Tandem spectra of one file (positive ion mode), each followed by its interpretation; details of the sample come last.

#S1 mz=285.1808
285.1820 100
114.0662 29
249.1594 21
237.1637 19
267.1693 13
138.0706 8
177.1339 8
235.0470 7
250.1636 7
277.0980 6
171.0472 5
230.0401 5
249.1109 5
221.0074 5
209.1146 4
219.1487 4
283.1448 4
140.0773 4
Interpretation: Best ion formula, uncertain: C14H25N2O4+. Observed at 1.9 min.

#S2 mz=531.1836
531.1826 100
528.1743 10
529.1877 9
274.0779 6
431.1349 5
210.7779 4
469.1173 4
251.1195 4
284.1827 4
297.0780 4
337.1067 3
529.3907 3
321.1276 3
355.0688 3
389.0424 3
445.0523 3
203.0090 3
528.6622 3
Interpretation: Best ion formula, uncertain: C25H32NaO11+. Observed at 2.1 min.

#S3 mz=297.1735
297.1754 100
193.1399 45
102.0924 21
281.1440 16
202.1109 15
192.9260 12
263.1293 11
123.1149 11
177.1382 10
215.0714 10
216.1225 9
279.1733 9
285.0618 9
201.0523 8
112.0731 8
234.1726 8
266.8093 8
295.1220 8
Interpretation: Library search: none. No formula scored well. Observed at 2.4 min.

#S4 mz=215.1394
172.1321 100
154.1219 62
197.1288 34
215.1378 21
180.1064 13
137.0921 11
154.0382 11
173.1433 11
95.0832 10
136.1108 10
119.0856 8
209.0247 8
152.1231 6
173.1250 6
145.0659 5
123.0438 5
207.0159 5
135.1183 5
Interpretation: Best ion formula, uncertain: C10H19N2O3+. A better scan would help confirm this. Observed at 2.4 min.

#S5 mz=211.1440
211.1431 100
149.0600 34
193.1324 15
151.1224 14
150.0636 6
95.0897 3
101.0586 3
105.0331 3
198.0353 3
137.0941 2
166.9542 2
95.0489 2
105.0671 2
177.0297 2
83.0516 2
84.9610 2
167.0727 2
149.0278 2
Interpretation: Best ion formula, uncertain: C11H19N2O2+. Observed at 2.5 min.

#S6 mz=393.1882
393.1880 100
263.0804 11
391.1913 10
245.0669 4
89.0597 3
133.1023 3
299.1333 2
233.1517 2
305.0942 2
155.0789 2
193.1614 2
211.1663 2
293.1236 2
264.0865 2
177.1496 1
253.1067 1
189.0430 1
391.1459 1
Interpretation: Best ion formula, uncertain: C19H30NaO7+. This ion alone may not settle the call. Observed at 3.0 min.

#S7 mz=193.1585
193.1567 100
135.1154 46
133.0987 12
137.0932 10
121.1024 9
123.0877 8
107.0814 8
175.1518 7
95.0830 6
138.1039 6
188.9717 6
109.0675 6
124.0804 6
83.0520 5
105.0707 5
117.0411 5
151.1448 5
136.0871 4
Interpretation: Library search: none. No formula scored well. Low-mass fragments fit 136.0871 C7H10N3+. Observed at 3.0 min.

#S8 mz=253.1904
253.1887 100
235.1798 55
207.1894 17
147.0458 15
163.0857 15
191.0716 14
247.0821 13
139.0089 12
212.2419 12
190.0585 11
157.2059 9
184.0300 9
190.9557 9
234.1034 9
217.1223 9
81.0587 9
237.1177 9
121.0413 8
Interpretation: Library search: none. No formula scored well. Neutral losses: H2O to 235.1798. Observed at 3.1 min.

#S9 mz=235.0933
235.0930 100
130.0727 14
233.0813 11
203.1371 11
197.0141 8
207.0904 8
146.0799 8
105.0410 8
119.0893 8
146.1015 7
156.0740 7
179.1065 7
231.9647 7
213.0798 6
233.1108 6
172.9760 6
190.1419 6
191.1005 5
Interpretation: Composition C11H16NaO4+; not identified further. This ion alone may not settle the call. Observed at 3.1 min.

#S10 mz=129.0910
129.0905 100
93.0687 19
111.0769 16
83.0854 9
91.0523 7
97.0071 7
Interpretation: Composition C7H13O2+; not identified further. A better scan would help confirm this. Observed at 3.3 min.

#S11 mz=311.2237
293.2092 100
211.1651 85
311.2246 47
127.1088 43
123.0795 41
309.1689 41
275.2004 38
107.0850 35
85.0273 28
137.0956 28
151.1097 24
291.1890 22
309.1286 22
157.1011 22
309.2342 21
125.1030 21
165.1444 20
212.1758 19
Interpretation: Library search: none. No formula scored well. Low-mass fragments fit 107.0850 C8H11+. Observed at 3.7 min.

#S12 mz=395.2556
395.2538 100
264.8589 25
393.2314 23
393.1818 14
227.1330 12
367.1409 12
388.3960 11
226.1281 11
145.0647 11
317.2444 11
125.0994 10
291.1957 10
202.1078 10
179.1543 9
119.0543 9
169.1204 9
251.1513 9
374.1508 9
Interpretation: Composition C24H36NaO3+; not identified further. This ion alone may not settle the call. Observed at 4.2 min.

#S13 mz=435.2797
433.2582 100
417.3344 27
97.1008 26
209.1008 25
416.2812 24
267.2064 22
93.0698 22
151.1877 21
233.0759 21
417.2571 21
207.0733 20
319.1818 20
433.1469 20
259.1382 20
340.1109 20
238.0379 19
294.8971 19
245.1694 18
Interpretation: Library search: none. No formula scored well. Low-mass fragments fit 97.1008 C7H13+, 93.0698 C7H9+. Observed at 4.5 min.

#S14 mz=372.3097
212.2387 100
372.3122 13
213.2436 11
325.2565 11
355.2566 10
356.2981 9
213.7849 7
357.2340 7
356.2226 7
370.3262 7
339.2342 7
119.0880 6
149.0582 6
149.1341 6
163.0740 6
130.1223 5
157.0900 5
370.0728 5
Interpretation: Best ion formula, uncertain: C21H42NO4+. A better scan would help confirm this. Observed at 5.2 min.

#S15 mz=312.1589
149.0599 100 C9H9O2+ (C10H13NO lost)
227.0698 14 C14H11O3+ (C5H11N lost)
312.1582 12 precursor
112.0757 11 C6H10NO+
105.0338 8 C7H5O+
169.0632 7
141.0707 5 C11H9+ (C8H13NO3 lost)
Interpretation: [M+H]+ of C19H21NO3; best candidate, uncertain: Piperettine, O=C(C=CC=CC=Cc1ccc2c(c1)OCO2)N1CCCCC1. Likely class: Benzodioxoles. Observed at 5.4 min.
Possible structures for C19H21NO3 [M+H]+ (probability): Piperettine, O=C(C=CC=CC=Cc1ccc2c(c1)OCO2)N1CCCCC1 0.64 | something else 0.36

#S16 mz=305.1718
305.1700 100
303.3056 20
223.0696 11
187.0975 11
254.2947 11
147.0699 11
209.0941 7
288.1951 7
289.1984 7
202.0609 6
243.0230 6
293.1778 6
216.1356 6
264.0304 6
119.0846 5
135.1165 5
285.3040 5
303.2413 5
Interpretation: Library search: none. No formula scored well. Low-mass fragments fit 135.1165 C10H15+. Observed at 5.5 min.

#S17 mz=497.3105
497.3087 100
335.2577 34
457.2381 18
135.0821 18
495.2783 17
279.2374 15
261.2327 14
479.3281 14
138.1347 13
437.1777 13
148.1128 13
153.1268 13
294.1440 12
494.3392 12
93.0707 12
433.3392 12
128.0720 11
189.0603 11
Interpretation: Best ion formula, uncertain: C27H45O8+. A better scan would help confirm this. Observed at 5.5 min.

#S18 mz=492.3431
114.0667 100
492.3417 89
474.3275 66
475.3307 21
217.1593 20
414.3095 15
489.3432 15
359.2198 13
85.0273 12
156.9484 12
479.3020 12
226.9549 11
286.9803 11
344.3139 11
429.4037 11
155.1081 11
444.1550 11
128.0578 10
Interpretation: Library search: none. No formula scored well. Low-mass fragments fit 114.0667 C4H8N3O+. Observed at 5.5 min.

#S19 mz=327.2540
81.0701 100 C6H9+
95.0865 86 C7H11+
109.1025 49
121.1015 48 C9H13+
93.0709 47 C7H9+
149.1324 38 C11H17+ (C8H18O4 lost)
135.1156 36
107.0858 32 C8H11+
309.2438 31 C19H33O3+ (H2O lost)
231.2108 29 C17H27+ (C2H8O4 lost)
291.2339 27
79.0538 26 C6H7+
249.2209 19 C17H29O+ (C2H6O3 lost)
83.0859 16 C6H11+
133.1022 13 C10H13+ (C9H22O4 lost)
123.1155 12
161.1316 12
110.1043 12
Interpretation: Likely formula C19H34O4 ([M+H]+, ion C19H35O4+). Observed at 5.7 min.

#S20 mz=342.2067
163.0761 100 C10H11O2+ (C11H17NO lost)
342.2065 37 precursor
135.0423 31
105.0346 22 C7H5O+
136.0477 8
340.3063 8
95.0378 6
142.9438 6
164.0780 6
259.1713 6
326.2953 6
149.0608 6 C9H9O2+ (C12H19NO lost)
156.0790 5
213.0975 5
145.1011 5 C11H13+ (C10H15NO3 lost)
185.7944 5
207.1365 5
139.1351 4
Interpretation: Best ion formula, uncertain: C21H28NO3+. Observed at 5.9 min.

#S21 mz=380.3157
380.3142 100 precursor
102.0549 88 C4H8NO2+
301.2512 18
320.2917 13
81.0698 11 C6H9+
109.1016 10 C8H13+
378.3145 10
147.1206 8
303.2715 7
263.2375 7 C18H31O+ (C5H11NO2 lost)
163.0733 6
159.1160 5
283.2443 5
347.2581 5
121.1025 5
123.1167 4 C9H15+
339.1764 4
360.2610 4
Interpretation: Likely formula C23H41NO3 ([M+H]+, ion C23H42NO3+). Observed at 5.9 min.

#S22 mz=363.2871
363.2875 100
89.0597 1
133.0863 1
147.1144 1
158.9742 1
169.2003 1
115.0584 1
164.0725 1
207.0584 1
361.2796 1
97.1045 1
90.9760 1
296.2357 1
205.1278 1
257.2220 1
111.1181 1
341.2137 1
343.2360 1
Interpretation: Composition C21H40NaO3+; not identified further. This ion alone may not settle the call. Observed at 6.6 min.

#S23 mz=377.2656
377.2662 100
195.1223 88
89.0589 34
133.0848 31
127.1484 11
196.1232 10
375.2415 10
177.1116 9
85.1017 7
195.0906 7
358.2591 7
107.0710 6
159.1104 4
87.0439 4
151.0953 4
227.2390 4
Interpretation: Composition C21H38NaO4+; not identified further. This ion alone may not settle the call. Observed at 6.7 min.

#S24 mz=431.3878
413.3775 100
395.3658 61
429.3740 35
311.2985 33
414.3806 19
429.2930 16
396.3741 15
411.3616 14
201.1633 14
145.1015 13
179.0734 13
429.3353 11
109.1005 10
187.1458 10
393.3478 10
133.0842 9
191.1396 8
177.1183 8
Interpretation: Composition C29H51O2+; not identified further. Observed at 6.8 min.

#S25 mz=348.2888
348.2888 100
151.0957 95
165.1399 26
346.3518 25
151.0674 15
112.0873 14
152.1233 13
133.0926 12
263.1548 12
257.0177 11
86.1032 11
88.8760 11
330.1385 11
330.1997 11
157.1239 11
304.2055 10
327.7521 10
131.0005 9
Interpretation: Best ion formula, uncertain: C20H39NNaO2+. This ion alone may not settle the call. Observed at 6.8 min.

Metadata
Source: Homo sapiens
Mass spectrometer: maXis
Sample: material: feces
Title: Danone fermentation study
Tags: fecal, fermentation, fermented foods
Accession: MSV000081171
